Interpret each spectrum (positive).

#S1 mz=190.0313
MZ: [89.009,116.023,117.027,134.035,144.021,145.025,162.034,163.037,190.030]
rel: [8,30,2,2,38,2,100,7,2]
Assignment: Likely calcium adduct ion: CaC6H13NOCl+. Estimated probability 0.62. Observed at 1.4 min.

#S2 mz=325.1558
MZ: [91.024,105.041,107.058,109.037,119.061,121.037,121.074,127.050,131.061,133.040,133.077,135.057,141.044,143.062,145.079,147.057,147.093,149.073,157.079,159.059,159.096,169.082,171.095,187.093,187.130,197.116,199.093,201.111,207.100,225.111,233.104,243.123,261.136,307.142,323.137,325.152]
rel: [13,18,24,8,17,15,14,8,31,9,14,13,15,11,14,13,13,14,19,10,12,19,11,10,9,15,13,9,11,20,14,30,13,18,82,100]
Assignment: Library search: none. No confident formula. Low-mass fragments fit 127.050 C5H7N2O2+, 119.061 C7H7N2+. Observed at 2.7 min.

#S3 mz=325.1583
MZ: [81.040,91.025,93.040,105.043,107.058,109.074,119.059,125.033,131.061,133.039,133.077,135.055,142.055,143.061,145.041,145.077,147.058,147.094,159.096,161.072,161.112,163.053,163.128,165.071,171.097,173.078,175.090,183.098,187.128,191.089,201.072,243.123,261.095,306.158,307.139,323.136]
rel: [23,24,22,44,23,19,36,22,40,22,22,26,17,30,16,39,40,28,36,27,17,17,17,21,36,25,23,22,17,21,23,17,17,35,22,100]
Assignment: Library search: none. No confident formula. Observed at 2.8 min.

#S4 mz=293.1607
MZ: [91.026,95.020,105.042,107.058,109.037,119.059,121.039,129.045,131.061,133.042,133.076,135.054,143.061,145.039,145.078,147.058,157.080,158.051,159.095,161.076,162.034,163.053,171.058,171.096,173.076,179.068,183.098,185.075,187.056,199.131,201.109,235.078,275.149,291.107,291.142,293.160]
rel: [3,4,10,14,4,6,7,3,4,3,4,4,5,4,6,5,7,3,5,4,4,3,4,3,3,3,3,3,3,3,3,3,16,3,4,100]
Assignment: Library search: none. No confident formula. Precursor loses H2O to 275.149. Low-mass fragments fit 143.061 C9H7N2+, 129.045 C8H5N2+, 121.039 C6H5N2O+. Observed at 2.7 min.

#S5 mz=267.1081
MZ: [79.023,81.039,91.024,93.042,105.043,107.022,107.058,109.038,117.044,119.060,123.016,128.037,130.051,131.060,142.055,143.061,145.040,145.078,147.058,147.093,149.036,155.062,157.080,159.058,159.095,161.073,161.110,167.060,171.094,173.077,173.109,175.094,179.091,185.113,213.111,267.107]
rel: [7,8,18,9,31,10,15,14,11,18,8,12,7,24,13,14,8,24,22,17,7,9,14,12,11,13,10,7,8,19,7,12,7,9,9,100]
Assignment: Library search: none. No confident formula. Low-mass fragments fit 119.060 C7H7N2+. Observed at 2.4 min.

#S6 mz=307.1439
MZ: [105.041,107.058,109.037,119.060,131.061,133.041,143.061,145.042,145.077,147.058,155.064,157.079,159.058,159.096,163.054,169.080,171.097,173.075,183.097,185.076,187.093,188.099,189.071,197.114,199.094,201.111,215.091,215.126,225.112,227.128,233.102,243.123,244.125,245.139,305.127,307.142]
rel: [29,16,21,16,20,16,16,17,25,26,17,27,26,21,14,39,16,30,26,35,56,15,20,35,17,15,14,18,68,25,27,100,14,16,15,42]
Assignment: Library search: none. No confident formula. Observed at 2.7 min.

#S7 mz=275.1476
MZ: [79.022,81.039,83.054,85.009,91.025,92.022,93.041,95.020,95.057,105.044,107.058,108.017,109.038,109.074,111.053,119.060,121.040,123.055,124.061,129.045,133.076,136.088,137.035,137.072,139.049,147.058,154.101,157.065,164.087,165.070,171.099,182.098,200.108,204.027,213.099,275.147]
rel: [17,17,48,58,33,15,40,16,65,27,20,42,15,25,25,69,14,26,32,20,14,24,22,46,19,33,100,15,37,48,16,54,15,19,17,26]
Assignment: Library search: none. No confident formula. Low-mass fragments fit 123.055 C6H7N2O+. Observed at 2.7 min.

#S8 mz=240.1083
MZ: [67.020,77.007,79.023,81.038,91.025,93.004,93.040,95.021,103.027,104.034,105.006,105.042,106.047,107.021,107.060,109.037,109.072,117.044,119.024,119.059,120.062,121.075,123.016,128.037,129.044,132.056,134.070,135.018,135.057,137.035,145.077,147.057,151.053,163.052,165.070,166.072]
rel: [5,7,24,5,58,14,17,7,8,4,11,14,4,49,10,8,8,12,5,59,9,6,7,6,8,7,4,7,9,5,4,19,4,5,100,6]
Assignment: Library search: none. No confident formula. Low-mass fragments fit 132.056 C7H6N3+. Observed at 2.3 min.

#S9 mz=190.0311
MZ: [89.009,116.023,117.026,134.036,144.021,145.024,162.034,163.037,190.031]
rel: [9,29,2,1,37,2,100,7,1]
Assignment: Likely calcium adduct ion: CaC6H13NOCl+. Estimated probability 0.62. Observed at 1.5 min.

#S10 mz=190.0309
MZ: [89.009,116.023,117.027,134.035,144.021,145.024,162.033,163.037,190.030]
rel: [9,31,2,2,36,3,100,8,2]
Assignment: Likely calcium adduct ion: CaC6H13NOCl+. Estimated probability 0.62. Observed at 1.5 min.

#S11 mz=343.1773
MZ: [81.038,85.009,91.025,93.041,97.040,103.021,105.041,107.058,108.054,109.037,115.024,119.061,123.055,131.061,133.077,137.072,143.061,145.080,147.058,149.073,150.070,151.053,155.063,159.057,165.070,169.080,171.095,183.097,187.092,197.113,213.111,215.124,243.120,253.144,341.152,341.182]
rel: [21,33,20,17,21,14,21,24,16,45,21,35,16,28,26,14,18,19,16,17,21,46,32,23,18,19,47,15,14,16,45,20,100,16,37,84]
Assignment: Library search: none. No confident formula. Low-mass fragments fit 123.055 C6H7N2O+, 119.061 C7H7N2+, 97.040 C4H5N2O+. Observed at 2.8 min.

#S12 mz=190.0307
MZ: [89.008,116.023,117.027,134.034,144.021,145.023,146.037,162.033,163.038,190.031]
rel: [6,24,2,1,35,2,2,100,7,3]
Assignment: Likely calcium adduct ion: CaC6H13NOCl+. Estimated probability 0.62. Observed at 1.4 min.

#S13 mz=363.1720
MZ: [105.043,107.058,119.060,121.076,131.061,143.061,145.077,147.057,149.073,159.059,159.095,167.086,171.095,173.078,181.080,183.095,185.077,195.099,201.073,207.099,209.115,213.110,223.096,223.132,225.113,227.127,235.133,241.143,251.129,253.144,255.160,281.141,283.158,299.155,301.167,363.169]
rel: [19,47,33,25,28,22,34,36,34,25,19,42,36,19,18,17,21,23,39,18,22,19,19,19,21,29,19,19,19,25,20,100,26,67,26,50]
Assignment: Best ion formula, uncertain: C22H23N2O3+. Another ion of the same compound would help confirm this. Observed at 2.9 min.

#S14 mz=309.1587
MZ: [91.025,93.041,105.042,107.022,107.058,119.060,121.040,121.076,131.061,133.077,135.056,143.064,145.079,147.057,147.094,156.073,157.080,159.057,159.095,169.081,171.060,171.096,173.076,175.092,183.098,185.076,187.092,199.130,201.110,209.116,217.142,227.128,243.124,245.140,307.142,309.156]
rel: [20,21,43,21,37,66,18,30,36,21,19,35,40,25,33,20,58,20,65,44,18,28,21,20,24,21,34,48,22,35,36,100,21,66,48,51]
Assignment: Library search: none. No confident formula. Low-mass fragments fit 121.076 C7H9N2+. Observed at 2.8 min.

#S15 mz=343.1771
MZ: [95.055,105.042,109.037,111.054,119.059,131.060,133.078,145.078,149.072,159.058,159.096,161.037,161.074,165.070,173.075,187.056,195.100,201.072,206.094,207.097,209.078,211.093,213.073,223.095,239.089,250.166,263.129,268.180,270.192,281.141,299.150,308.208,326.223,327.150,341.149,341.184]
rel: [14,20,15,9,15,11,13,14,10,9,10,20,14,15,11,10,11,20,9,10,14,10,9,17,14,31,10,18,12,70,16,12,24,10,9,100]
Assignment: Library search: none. No confident formula. Low-mass fragments fit 165.070 C13H9+. Observed at 2.9 min.

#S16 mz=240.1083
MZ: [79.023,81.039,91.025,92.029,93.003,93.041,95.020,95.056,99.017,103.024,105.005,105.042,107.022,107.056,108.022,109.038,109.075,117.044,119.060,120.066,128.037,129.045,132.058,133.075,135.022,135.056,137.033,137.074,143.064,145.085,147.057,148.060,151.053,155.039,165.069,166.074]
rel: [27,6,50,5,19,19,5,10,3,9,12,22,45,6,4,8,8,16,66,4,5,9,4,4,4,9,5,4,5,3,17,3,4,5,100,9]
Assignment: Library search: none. No confident formula. Low-mass fragments fit 119.060 C7H7N2+. Observed at 2.3 min.

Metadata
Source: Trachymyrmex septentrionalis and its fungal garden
Acquired on: impact HD
Sample: latitude and longitude as deposited: 34.93 N, 79.36 W; material: fungus garden; extract: dichloromethane:methanol 2:1
Data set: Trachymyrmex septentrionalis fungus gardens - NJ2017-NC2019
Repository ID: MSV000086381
